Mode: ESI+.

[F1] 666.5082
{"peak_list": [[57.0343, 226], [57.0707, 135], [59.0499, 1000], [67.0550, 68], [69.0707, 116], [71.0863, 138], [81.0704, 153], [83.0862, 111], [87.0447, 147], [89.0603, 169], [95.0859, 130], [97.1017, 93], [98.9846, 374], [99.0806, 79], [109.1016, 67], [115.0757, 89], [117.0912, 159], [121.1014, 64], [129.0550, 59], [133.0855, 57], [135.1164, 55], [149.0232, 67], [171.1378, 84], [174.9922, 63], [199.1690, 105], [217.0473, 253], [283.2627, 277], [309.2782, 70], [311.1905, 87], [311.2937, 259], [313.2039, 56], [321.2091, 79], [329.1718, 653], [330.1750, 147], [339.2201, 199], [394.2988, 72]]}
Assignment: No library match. No confident formula. Fragments with one fitting formula: 129.0550 C6H9O3+, 121.1014 C9H13+, 117.0912 C6H13O2+, 115.0757 C6H11O2+, 109.1016 C8H13+, 99.0806 C6H11O+, 97.1017 C7H13+, 95.0859 C7H11+, 89.0603 C4H9O2+, 87.0447 C4H7O2+, 83.0862 C6H11+, 81.0704 C6H9+, 71.0863 C5H11+, 69.0707 C5H9+, 67.0550 C5H7+, 59.0499 C3H7O+, 57.0707 C4H9+, 57.0343 C3H5O+. Eluted at 31.0 min.

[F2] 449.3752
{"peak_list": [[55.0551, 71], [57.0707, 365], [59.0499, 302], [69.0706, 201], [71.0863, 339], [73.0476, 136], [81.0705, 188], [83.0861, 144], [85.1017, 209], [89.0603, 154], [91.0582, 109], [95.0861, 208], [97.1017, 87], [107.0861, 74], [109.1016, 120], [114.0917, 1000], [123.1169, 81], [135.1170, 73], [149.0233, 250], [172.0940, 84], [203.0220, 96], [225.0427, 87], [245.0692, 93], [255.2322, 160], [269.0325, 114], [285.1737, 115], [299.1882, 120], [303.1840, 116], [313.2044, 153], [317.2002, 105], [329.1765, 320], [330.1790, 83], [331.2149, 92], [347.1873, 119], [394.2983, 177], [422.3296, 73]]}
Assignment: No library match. No confident formula. Fragments with one fitting formula: 135.1170 C10H15+, 123.1169 C9H15+, 114.0917 C6H12NO+, 109.1016 C8H13+, 107.0861 C8H11+, 97.1017 C7H13+, 95.0861 C7H11+, 89.0603 C4H9O2+, 85.1017 C6H13+, 83.0861 C6H11+, 81.0705 C6H9+, 71.0863 C5H11+, 69.0706 C5H9+, 59.0499 C3H7O+, 57.0707 C4H9+. Eluted at 31.0 min.

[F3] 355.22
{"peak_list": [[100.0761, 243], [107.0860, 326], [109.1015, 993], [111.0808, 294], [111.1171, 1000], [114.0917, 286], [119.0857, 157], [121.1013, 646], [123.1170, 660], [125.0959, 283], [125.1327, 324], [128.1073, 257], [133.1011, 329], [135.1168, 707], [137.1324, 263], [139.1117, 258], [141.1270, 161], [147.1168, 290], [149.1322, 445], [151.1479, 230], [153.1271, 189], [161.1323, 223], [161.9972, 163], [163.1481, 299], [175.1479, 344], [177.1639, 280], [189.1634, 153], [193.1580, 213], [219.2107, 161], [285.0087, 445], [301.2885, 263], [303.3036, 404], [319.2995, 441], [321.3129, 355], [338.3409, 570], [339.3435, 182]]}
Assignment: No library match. No confident formula. Fragments with one fitting formula: 147.1168 C11H15+, 135.1168 C10H15+, 133.1011 C10H13+, 128.1073 C7H14NO+, 125.1327 C9H17+, 123.1170 C9H15+, 121.1013 C9H13+, 119.0857 C9H11+, 114.0917 C6H12NO+, 111.1171 C8H15+, 111.0808 C7H11O+, 109.1015 C8H13+, 107.0860 C8H11+, 100.0761 C5H10NO+. Eluted at 31.0 min.

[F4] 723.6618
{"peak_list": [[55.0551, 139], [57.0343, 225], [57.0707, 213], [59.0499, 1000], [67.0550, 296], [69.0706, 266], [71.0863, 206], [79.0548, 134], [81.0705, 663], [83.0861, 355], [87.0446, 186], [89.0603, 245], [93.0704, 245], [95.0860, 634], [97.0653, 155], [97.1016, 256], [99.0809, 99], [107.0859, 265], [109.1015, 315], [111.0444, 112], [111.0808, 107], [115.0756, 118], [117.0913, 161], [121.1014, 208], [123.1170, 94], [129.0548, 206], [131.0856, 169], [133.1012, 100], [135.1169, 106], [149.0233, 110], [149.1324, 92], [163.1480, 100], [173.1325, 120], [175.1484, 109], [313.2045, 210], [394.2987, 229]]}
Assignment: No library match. No confident formula. Fragments with one fitting formula: 135.1169 C10H15+, 133.1012 C10H13+, 131.0856 C10H11+, 129.0548 C6H9O3+, 123.1170 C9H15+, 121.1014 C9H13+, 117.0913 C6H13O2+, 115.0756 C6H11O2+, 111.0808 C7H11O+, 111.0444 C6H7O2+, 109.1015 C8H13+, 107.0859 C8H11+, 99.0809 C6H11O+, 97.1016 C7H13+, 97.0653 C6H9O+, 95.0860 C7H11+, 93.0704 C7H9+, 89.0603 C4H9O2+, 87.0446 C4H7O2+, 83.0861 C6H11+, 81.0705 C6H9+, 79.0548 C6H7+, 71.0863 C5H11+, 69.0706 C5H9+, 67.0550 C5H7+, 59.0499 C3H7O+, 57.0707 C4H9+, 57.0343 C3H5O+. Eluted at 31.0 min.

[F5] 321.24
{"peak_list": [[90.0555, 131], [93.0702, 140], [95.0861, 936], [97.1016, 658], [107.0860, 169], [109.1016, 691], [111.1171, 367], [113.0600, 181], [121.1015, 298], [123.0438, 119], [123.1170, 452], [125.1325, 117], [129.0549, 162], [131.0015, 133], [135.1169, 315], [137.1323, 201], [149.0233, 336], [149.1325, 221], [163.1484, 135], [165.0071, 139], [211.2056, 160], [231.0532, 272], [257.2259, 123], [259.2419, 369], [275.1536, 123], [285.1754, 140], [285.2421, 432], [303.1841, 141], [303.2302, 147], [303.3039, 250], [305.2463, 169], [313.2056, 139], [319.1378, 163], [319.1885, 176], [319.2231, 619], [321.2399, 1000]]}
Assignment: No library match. No confident formula. Fragments with one fitting formula: 129.0549 C6H9O3+, 125.1325 C9H17+, 123.1170 C9H15+, 121.1015 C9H13+, 113.0600 C6H9O2+, 111.1171 C8H15+, 109.1016 C8H13+, 107.0860 C8H11+, 97.1016 C7H13+, 95.0861 C7H11+, 93.0702 C7H9+, 90.0555 C3H8NO2+. Eluted at 31.0 min.

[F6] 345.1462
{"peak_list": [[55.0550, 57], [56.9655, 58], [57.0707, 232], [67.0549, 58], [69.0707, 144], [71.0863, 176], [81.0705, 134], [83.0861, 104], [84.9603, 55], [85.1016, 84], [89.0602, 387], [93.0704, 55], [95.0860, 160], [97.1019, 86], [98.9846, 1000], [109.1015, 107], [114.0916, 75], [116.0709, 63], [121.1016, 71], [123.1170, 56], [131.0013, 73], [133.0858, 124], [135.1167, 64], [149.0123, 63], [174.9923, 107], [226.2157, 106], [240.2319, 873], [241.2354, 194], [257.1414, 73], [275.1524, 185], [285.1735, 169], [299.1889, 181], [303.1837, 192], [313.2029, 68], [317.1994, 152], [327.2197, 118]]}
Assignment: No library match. No confident formula. Fragments with one fitting formula: 123.1170 C9H15+, 121.1016 C9H13+, 116.0709 C5H10NO2+, 114.0916 C6H12NO+, 109.1015 C8H13+, 97.1019 C7H13+, 95.0860 C7H11+, 93.0704 C7H9+, 89.0602 C4H9O2+, 85.1016 C6H13+, 83.0861 C6H11+, 81.0705 C6H9+, 71.0863 C5H11+, 69.0707 C5H9+, 67.0549 C5H7+, 57.0707 C4H9+, 55.0550 C4H7+. Eluted at 31.0 min.

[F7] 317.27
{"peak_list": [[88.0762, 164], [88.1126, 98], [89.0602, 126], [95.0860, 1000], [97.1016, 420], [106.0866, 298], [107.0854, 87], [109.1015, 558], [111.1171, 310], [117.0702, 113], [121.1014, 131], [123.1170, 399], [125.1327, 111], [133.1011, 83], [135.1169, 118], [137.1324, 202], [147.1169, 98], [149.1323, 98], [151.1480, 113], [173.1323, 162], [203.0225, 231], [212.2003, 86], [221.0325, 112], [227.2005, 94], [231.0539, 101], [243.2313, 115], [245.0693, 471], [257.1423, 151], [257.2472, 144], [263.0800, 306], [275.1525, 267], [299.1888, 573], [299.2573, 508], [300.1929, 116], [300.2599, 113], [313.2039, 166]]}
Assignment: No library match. No confident formula. Fragments with one fitting formula: 125.1327 C9H17+, 117.0702 C9H9+, 111.1171 C8H15+, 109.1015 C8H13+, 107.0854 C8H11+, 106.0866 C4H12NO2+, 97.1016 C7H13+, 95.0860 C7H11+, 89.0602 C4H9O2+, 88.1126 C5H14N+, 88.0762 C4H10NO+. Eluted at 31.0 min.

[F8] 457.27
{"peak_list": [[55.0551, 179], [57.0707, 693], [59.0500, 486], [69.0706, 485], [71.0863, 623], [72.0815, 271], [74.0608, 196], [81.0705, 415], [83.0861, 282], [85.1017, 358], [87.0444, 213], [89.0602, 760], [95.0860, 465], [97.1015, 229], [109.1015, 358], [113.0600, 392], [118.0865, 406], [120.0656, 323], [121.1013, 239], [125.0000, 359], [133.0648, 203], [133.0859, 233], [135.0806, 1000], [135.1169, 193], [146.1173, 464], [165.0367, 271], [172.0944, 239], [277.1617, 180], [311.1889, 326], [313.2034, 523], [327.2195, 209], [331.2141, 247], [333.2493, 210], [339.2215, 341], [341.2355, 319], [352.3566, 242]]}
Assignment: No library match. No confident formula. Fragments with one fitting formula: 135.1169 C10H15+, 121.1013 C9H13+, 120.0656 C4H10NO3+, 118.0865 C5H12NO2+, 113.0600 C6H9O2+, 109.1015 C8H13+, 97.1015 C7H13+, 95.0860 C7H11+, 89.0602 C4H9O2+, 87.0444 C4H7O2+, 85.1017 C6H13+, 83.0861 C6H11+, 81.0705 C6H9+, 74.0608 C3H8NO+, 72.0815 C4H10N+, 71.0863 C5H11+, 69.0706 C5H9+, 59.0500 C3H7O+, 57.0707 C4H9+, 55.0551 C4H7+. Eluted at 31.0 min.

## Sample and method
Species: Theonella swinhoei
Instrument: Q Exactive
Preparation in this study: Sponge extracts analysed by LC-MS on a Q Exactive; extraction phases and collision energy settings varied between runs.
Project: Theonella swinhoei (white chemotype)
